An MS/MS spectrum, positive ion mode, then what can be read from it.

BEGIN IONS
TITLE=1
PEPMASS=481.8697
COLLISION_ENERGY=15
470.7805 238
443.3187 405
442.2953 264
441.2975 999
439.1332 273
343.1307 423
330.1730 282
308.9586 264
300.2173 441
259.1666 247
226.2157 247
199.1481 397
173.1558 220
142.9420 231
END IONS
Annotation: No formula scored well. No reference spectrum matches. The spectrum may be mixed. RT = 619 s

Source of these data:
Instrument: Waters SYNAPT G2-S
